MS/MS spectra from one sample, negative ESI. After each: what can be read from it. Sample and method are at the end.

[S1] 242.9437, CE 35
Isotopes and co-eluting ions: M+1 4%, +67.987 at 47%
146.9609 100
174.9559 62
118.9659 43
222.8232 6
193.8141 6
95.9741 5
Reads as inorganic or metal-containing ion. This scan alone may not settle the call. RT = 452 s

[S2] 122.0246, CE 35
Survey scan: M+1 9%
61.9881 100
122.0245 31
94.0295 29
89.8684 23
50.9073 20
Best ion formula, uncertain: C6H4NO2-. This scan alone may not settle the call. Much of the strong signal is not assigned to this ion. RT = 450 s

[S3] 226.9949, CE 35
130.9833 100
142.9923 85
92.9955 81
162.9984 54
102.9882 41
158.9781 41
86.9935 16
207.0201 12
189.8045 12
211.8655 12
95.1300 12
Best ion formula, uncertain: C5H2F7O2-. The call may need more than this one scan. Much of the strong signal is not assigned to this ion. The spectrum may be mixed. RT = 449 s

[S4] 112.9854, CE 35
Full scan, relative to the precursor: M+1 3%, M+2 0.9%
68.9955 100 CF3- (CO2 lost)
84.9903 3
[M-H]- of C2HF3O2, probably Trifluoroacetic acid, O=C(O)C(F)(F)F. Likely class: Carboxylic acids and derivatives. RT = 450 s.
Structure candidates for C2HF3O2 [M-H]-, most likely first: Trifluoroacetic acid, O=C(O)C(F)(F)F 0.81; not listed 0.19

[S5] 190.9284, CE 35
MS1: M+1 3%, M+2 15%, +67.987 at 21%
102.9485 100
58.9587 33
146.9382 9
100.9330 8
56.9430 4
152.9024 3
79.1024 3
Reads as inorganic or metal-containing ion. RT = 450 s

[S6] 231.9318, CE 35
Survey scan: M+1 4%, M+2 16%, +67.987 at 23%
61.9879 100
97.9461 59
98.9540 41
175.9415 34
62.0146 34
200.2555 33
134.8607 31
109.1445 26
Reads as inorganic or metal-containing ion. This scan alone may not settle the call. RT = 451 s

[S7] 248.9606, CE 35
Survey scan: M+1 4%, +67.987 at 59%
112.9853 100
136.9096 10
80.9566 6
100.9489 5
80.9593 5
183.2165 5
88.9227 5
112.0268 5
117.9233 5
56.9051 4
Reads as inorganic or metal-containing ion. RT = 450 s

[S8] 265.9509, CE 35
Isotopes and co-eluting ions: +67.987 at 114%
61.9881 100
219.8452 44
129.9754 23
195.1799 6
Probably not a sample metabolite as such: salt cluster ion, C3H3NO9Na3-. RT = 451 s

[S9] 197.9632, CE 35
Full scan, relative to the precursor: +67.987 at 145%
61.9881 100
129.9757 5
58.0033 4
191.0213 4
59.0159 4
Probably not a sample metabolite as such: salt cluster ion, C2H2NO7Na2-. RT = 449 s

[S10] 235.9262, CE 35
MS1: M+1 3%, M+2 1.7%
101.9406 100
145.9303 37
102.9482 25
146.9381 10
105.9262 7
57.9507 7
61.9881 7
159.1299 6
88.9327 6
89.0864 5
Reads as inorganic or metal-containing ion. RT = 450 s

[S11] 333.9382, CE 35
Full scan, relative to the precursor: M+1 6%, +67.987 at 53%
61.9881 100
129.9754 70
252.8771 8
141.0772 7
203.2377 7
Probably not a sample metabolite as such: salt cluster ion, C4NO7F6Na2-. This scan alone may not settle the call. RT = 451 s

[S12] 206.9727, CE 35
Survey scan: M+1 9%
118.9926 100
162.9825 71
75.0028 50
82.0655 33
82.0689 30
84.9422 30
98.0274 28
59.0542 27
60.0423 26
Reads as inorganic or metal-containing ion. This scan alone may not settle the call. RT = 451 s

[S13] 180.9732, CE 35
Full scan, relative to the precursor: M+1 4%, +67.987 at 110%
112.9854 100 C2F3O2- (CHNaO2 lost)
92.9935 55
92.9195 38
136.9831 38 C2HF3NaO2- (CO2 lost)
93.9972 9
110.0811 8
83.8791 8
[M-H+HCOONa]- of C2HF3O2, probably Trifluoroacetic acid, O=C(O)C(F)(F)F. Another ion of the same compound would help confirm this. RT = 452 s

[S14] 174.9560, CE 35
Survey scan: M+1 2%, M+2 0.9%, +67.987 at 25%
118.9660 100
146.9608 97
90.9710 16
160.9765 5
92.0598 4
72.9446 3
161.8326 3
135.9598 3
Probably not a sample metabolite as such: calcium adduct ion, CaC3H3O6-. RT = 452 s

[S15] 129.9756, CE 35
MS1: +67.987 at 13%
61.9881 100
Reads as inorganic or metal-containing ion. This scan alone may not settle the call. RT = 452 s

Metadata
Sample origin: Vibrio cholerae
MS platform: Thermo Fusion Orbitrap
Strain: N16961 background
Material: bacterial cells
Method: rp neg
Data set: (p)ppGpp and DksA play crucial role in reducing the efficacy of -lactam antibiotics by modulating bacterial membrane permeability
